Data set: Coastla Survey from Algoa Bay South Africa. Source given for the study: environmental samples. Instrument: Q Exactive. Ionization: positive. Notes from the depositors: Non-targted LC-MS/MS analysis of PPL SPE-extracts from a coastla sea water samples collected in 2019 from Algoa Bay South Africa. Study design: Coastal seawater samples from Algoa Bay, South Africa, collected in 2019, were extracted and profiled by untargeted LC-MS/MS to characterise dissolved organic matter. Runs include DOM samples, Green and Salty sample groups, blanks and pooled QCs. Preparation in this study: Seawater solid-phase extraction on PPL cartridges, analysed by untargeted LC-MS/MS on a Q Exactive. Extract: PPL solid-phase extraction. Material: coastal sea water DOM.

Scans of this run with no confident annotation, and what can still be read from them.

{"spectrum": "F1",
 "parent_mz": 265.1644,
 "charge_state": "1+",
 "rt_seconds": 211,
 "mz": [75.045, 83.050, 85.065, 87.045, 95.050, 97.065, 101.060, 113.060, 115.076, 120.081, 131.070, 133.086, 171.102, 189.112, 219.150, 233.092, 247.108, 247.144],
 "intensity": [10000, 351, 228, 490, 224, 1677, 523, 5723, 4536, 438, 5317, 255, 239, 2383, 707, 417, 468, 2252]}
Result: Small ions: 131.070 C6H11O3+, 115.076 C6H11O2+, 101.060 C5H9O2+, 97.065 C6H9O+.

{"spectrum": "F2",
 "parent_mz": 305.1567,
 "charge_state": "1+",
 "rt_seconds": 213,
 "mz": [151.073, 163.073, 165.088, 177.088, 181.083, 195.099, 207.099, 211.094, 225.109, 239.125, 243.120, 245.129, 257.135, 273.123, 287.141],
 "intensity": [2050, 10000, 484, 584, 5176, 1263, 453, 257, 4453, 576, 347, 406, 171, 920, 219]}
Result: Likely Hexaethylene glycol, OCCOCCOCCOCCOCCOCCO (C12H26O7, [M+Na]+). Likely class: Organooxygen compounds. Another ion of the same compound would help confirm this.

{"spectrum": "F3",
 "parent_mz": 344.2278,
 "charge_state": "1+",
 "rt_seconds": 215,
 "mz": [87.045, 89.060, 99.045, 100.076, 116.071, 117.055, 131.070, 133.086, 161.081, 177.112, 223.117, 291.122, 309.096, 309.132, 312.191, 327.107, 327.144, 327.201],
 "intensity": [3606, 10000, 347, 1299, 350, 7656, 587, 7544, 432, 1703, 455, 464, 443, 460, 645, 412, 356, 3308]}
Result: Likely heptaethylene glycol, OCCOCCOCCOCCOCCOCCOCCO (C14H30O8, [M+NH4]+). Likely class: Organooxygen compounds.
Ranked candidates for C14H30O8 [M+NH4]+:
  heptaethylene glycol, OCCOCCOCCOCCOCCOCCOCCO (0.88)
  not listed (0.12)
Assigned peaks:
  87.045 C4H7O2+
  89.060 C4H9O2+ (*CCOCCO)
  117.055 C5H9O3+
  131.070 C6H11O3+
  133.086 C6H13O3+ (*CCOCCOCCO)
  161.081 C7H13O4+ (loss of C7H21NO4)
  177.112 C8H17O4+ (*CCOCCOCCOCCO)
  327.201 C14H31O8+ (loss of NH3)

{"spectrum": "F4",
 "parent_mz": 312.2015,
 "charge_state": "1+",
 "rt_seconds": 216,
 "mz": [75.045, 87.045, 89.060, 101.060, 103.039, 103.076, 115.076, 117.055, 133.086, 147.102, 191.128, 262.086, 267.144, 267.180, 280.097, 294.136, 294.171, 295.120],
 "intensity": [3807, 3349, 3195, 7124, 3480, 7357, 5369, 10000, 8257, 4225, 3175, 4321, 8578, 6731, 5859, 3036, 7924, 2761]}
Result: Likely formula C13H26O7 ([M+NH4]+, ion C13H30NO7+). A better scan would help confirm this.
Assigned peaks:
  75.045 C3H7O2+
  87.045 C4H7O2+
  89.060 C4H9O2+
  101.060 C5H9O2+
  103.039 C4H7O3+
  103.076 C5H11O2+
  115.076 C6H11O2+ (loss of C7H19NO5)
  117.055 C5H9O3+ (loss of C8H21NO4)
  133.086 C6H13O3+ (loss of C7H17NO4)
  147.102 C7H15O3+ (loss of C6H15NO4)
  191.128 C9H19O4+ (loss of C4H11NO3)
  267.144 C11H23O7+ (loss of C2H7N)
  267.180 C12H27O6+ (loss of CH3NO)

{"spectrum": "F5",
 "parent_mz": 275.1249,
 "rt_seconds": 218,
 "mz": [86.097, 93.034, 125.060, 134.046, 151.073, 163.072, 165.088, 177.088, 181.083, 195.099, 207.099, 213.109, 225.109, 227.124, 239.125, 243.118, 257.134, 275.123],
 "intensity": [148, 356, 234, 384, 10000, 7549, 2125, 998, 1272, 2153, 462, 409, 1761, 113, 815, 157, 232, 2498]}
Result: Unassigned.

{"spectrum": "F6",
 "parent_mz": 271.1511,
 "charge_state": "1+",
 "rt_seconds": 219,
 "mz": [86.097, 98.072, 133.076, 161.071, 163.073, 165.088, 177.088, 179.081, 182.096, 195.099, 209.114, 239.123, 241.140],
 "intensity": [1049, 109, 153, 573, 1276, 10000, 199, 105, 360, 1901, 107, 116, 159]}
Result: Ion formula probably C10H19N6O3+. Another ion of the same compound would help confirm this.
Assigned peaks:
  86.097 C5H12N+ (loss of C5H7N5O3)
  165.088 C6H9N6+ (loss of C4H10O3)
  195.099 C7H11N6O+ (loss of C3H8O2)

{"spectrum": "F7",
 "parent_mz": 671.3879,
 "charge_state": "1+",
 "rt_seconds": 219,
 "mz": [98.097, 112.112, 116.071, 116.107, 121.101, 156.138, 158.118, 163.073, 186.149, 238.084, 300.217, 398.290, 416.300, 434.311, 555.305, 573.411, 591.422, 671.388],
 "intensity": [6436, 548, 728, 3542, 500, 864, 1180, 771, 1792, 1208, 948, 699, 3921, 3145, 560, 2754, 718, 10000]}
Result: Precursor loses HPO3 to 591.422, H3PO4 to 573.411. Small ions: 158.118 C8H16NO2+, 156.138 C9H18NO+, 121.101 C9H13+, 116.107 C6H14NO+, 116.071 C5H10NO2+, 112.112 C7H14N+, 98.097 C6H12N+.

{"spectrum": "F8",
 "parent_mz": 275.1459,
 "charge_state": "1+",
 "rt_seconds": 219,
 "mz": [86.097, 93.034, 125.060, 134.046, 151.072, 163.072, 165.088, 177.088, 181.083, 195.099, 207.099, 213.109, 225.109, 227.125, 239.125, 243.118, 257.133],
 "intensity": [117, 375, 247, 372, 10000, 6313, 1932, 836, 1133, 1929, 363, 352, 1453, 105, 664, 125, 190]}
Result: Ion formula probably C9H19N6O4+.
Ranked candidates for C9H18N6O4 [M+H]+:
  COCN(CO)c1nc(N)nc(N(CO)COC)n1 (in silico) (0.09)
  COCN(COC)c1nc(N)nc(N(CO)CO)n1 (0.07)
  COCNc1nc(NCOC)nc(N(CO)CO)n1 (0.04)
  not listed (0.80)
Assigned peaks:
  165.088 C6H9N6+ (loss of C3H10O4)
  177.088 C7H9N6+ (loss of C2H10O4)
  181.083 C6H9N6O+ (loss of C3H10O3)
  195.099 C7H11N6O+ (loss of C2H8O3)
  225.109 C8H13N6O2+ (loss of CH6O2)
  239.125 C9H15N6O2+ (loss of 2 H2O)

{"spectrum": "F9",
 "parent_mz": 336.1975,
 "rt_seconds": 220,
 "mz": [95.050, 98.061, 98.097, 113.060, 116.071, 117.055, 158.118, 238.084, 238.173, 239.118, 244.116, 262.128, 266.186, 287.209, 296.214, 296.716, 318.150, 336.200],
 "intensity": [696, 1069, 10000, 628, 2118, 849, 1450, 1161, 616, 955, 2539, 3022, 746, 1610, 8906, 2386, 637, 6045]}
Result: Small ions: 158.118 C8H16NO2+, 117.055 C5H9O3+, 116.071 C5H10NO2+, 113.060 C6H9O2+, 98.097 C6H12N+, 98.061 C5H8NO+, 95.050 C6H7O+.

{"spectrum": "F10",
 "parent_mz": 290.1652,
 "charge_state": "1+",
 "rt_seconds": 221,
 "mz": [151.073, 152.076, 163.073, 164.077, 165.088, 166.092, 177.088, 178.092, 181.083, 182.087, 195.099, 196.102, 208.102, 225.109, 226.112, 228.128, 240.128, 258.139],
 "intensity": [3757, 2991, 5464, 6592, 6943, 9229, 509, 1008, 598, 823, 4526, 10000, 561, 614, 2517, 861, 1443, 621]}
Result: Ion formula probably C10H21N6O4+. What was isolated is the M+1 isotope of that ion.

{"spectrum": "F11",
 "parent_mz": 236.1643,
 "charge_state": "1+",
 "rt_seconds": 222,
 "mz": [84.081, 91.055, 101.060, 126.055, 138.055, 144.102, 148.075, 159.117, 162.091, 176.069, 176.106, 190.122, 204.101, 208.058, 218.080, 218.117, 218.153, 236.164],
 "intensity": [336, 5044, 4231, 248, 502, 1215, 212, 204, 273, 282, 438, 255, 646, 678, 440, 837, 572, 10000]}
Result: The ion is C14H22NO2+.
Ranked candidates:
  benzyl-(4-methoxy-4-oxobutyl)-dimethylazanium, COC(=O)CCC[N+](C)(C)Cc1ccccc1 as [M]+ (0.24)
  5-(1-phenylpropan-2-ylamino)pentanoic acid, CC(Cc1ccccc1)NCCCCC(=O)O as [M+H]+ (0.05)
  not listed (0.71)
Assigned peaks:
  84.081 C5H10N+ (loss of C9H12O2)
  91.055 C7H7+ (loss of C7H15NO2)
  101.060 C5H9O2+ (loss of C9H13N)
  126.055 C6H8NO2+ (loss of C8H14)
  138.055 C7H8NO2+ (loss of C7H14)
  144.102 C7H14NO2+ (loss of C7H8)
  148.075 C9H10NO+ (loss of C5H12O)
  159.117 C12H15+ (loss of C2H7NO2)
  162.091 C10H12NO+ (loss of C4H10O)
  176.106 C11H14NO+ (loss of C3H8O)
  190.122 C12H16NO+ (loss of C2H6O)
  236.164 C14H22NO2+ (precursor)

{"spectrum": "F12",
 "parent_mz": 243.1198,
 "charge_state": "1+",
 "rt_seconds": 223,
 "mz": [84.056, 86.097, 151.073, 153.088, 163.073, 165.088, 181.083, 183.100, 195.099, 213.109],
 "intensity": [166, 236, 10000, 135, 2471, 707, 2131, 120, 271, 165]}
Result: Ion formula probably C8H15N6O3+.
Assigned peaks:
  163.073 C6H7N6+ (loss of C2H8O3)
  165.088 C6H9N6+ (loss of C2H6O3)
  181.083 C6H9N6O+ (loss of C2H6O2)

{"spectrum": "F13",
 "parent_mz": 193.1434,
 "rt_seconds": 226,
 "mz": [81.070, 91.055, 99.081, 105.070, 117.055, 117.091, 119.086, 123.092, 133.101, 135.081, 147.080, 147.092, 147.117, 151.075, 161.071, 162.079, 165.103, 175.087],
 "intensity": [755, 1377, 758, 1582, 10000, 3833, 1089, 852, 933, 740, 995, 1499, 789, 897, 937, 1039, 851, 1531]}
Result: Ion formula probably C9H21O4+.

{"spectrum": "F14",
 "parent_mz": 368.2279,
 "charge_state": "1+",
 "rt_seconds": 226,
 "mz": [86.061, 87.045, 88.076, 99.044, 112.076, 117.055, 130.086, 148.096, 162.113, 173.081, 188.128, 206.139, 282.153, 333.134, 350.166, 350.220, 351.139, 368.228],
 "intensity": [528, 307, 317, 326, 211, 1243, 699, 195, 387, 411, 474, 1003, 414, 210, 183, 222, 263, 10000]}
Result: Ion formula probably C16H34NO8+.
Assigned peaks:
  86.061 C4H8NO+
  87.045 C4H7O2+
  88.076 C4H10NO+
  99.044 C5H7O2+
  112.076 C6H10NO+
  117.055 C5H9O3+
  130.086 C6H12NO2+
  148.096 C6H14NO3+
  162.113 C7H16NO3+
  173.081 C8H13O4+ (loss of C8H21NO4)
  188.128 C9H18NO3+ (loss of C7H16O5)
  206.139 C9H20NO4+ (loss of C7H14O4)
  368.228 C16H34NO8+ (precursor)

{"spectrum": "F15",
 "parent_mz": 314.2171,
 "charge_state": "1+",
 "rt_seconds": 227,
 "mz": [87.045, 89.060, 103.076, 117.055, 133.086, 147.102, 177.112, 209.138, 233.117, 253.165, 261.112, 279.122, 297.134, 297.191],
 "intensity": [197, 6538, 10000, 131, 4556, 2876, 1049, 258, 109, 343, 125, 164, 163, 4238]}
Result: Likely hexaethylene glycol monomethyl ether, COCCOCCOCCOCCOCCOCCO (C13H28O7, [M+NH4]+). Likely class: Organooxygen compounds.
Ranked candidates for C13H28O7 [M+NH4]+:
  hexaethylene glycol monomethyl ether, COCCOCCOCCOCCOCCOCCO (0.80)
  not listed (0.20)
Assigned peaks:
  89.060 C4H9O2+
  103.076 C5H11O2+ (*CCOCCOC)
  133.086 C6H13O3+ (loss of C7H19NO4)
  147.102 C7H15O3+ (*CCOCCOCCOC)
  297.191 C13H29O7+ (loss of NH3)

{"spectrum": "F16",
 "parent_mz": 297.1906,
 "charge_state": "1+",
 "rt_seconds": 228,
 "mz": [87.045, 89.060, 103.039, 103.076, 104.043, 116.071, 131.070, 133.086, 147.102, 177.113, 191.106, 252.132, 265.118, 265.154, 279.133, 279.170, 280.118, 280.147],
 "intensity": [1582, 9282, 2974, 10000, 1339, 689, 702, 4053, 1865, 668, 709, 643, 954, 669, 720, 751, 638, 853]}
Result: Small ions: 147.102 C7H15O3+, 133.086 C6H13O3+, 116.071 C5H10NO2+, 103.076 C5H11O2+. Possible markers: 133.086 (polyethylene glycol unit).

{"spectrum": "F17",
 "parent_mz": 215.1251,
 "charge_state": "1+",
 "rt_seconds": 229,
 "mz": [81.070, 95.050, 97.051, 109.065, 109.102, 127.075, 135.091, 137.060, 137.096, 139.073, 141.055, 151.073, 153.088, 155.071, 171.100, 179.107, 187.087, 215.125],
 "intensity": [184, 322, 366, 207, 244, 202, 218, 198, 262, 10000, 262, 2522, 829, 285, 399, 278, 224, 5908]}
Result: [M+H]+ of C7H14N6O2; a weak lead is 2-N,4-N-bis(methoxymethyl)-1,3,5-triazine-2,4,6-triamine, COCNc1nc(N)nc(NCOC)n1 or something close to it.
Ranked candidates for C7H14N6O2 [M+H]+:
  2-N,2-N-bis(methoxymethyl)-1,3,5-triazine-2,4,6-triamine, COCN(COC)c1nc(N)nc(N)n1 (0.30)
  2-N,4-N-bis(methoxymethyl)-1,3,5-triazine-2,4,6-triamine, COCNc1nc(N)nc(NCOC)n1 (0.30)
  not listed (0.40)

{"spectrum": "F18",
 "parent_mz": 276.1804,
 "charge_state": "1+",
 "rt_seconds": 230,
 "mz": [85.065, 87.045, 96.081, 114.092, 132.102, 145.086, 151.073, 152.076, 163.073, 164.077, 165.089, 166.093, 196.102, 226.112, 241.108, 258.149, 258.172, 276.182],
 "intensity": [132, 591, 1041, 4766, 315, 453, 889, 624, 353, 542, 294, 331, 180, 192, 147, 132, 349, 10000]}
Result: Ion formula probably C13H26NO5+.
Assigned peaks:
  87.045 C4H7O2+ (loss of C9H19NO3)
  96.081 C6H10N+ (loss of C7H16O5)
  114.092 C6H12NO+ (loss of C7H14O4)
  132.102 C6H14NO2+ (loss of C7H12O3)
  145.086 C7H13O3+ (loss of C6H13NO2)
  276.182 C13H26NO5+ (precursor)

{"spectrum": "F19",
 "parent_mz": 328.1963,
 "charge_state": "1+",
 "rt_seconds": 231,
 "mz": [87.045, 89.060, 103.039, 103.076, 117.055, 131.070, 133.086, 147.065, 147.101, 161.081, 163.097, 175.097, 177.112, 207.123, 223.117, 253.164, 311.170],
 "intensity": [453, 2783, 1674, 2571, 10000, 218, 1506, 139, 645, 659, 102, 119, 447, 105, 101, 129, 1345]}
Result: Likely COC(=O)COCCOCCOCCOCCOCCO (C13H26O8, [M+NH4]+). Likely class: Carboxylic acids and derivatives.
Ranked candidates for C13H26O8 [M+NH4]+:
  COC(=O)COCCOCCOCCOCCOCCO (0.72)
  not listed (0.28)
Assigned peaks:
  87.045 C4H7O2+
  89.060 C4H9O2+ (*CCOCCO)
  103.039 C4H7O3+
  103.076 C5H11O2+
  117.055 C5H9O3+
  133.086 C6H13O3+ (*CCOCCOCCO)
  147.101 C7H15O3+ (loss of C6H15NO5)
  161.081 C7H13O4+ (loss of C6H17NO4)
  177.112 C8H17O4+ (*CCOCCOCCOCCO)
  311.170 C13H27O8+ (loss of NH3)

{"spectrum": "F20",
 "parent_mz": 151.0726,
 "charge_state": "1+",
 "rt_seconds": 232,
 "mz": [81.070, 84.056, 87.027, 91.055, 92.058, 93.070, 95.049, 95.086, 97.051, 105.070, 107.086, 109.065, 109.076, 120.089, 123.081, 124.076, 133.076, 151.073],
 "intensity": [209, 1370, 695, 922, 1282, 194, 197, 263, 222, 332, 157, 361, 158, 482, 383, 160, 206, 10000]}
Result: The ion is C5H7N6+. Possibly formed in the source.

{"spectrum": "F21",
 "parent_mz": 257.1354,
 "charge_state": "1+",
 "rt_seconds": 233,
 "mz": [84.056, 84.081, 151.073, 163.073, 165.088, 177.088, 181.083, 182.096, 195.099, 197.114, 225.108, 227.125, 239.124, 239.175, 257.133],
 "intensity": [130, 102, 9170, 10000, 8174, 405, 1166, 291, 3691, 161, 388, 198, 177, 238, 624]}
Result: Ion formula probably C9H17N6O3+.
Ranked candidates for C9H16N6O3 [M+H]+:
  COCNc1nc(NCC=O)nc(NCOC)n1 (0.11)
  N-[4,6-bis(methoxymethylamino)-1,3,5-triazin-2-yl]acetamide, COCNc1nc(NCOC)nc(NC(C)=O)n1 (0.05)
  not listed (0.84)
Assigned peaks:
  163.073 C6H7N6+ (loss of C3H10O3)
  165.088 C6H9N6+ (loss of C3H8O3)
  177.088 C7H9N6+ (loss of C2H8O3)
  181.083 C6H9N6O+ (loss of C3H8O2)
  195.099 C7H11N6O+ (loss of C2H6O2)
  257.133 C9H17N6O3+ (precursor)

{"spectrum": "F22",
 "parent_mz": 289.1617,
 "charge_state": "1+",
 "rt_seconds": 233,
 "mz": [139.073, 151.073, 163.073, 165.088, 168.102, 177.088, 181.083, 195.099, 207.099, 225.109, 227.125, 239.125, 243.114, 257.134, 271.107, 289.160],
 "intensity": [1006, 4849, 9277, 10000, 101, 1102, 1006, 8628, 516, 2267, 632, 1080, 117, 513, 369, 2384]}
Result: The ion is C12H26NaO6+. Another ion of the same compound would help confirm this.

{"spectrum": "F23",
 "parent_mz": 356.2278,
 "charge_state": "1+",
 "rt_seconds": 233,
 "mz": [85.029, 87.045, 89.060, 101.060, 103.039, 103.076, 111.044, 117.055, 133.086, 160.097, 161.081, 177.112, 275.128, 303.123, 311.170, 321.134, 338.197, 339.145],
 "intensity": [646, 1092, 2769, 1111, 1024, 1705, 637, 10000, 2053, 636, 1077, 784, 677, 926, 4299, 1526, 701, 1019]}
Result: Likely formula C15H30O8 ([M+NH4]+, ion C15H34NO8+).
Ranked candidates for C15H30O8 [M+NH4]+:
  COCCOCCOCCOCCOCCOCCC(=O)OC (0.29)
  not listed (0.71)
Assigned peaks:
  85.029 C4H5O2+
  87.045 C4H7O2+
  89.060 C4H9O2+
  101.060 C5H9O2+
  103.039 C4H7O3+
  103.076 C5H11O2+
  111.044 C6H7O2+
  117.055 C5H9O3+
  133.086 C6H13O3+
  160.097 C7H14NO3+ (loss of C8H20O5)
  161.081 C7H13O4+ (loss of C8H21NO4)
  177.112 C8H17O4+ (loss of C7H17NO4)
  311.170 C13H27O8+ (loss of C2H7N)

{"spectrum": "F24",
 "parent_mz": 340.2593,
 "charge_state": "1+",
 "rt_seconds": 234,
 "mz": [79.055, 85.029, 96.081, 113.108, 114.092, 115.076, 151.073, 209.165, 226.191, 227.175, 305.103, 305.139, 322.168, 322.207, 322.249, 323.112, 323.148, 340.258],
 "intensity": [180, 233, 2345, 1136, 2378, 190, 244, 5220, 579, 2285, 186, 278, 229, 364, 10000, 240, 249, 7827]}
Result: Likely O=C1CCCCCNC(=O)CCCCCNC(=O)CCCCCN1 (C18H33N3O3, [M+H]+). Likely class: Lactams.
Ranked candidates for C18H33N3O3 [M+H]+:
  O=C1CCCCCNC(=O)CCCCCNC(=O)CCCCCN1 (0.74)
  not listed (0.26)
Assigned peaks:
  96.081 C6H10N+
  113.108 C6H13N2+
  114.092 C6H12NO+
  209.165 C12H21N2O+ (loss of C6H13NO2)
  226.191 C12H24N3O+ (loss of C6H10O2)
  227.175 C12H23N2O2+ (loss of C6H11NO)
  322.249 C18H32N3O2+ (loss of H2O)
  340.258 C18H34N3O3+ (precursor)

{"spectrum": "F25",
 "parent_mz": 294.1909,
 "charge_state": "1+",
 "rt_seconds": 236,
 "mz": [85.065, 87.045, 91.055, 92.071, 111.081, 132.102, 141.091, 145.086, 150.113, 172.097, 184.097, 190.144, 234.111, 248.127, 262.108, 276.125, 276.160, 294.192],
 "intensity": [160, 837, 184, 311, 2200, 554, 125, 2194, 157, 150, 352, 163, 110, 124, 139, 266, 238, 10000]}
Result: Ion formula probably C13H28NO6+.
Assigned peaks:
  85.065 C5H9O+
  87.045 C4H7O2+
  91.055 C7H7+
  92.071 C3H10NO2+
  111.081 C7H11O+ (loss of C6H17NO5)
  132.102 C6H14NO2+ (loss of C7H14O4)
  141.091 C8H13O2+ (loss of C5H15NO4)
  145.086 C7H13O3+ (loss of C6H15NO3)
  150.113 C6H16NO3+ (loss of C7H12O3)
  190.144 C9H20NO3+ (loss of C4H8O3)
  294.192 C13H28NO6+ (precursor)
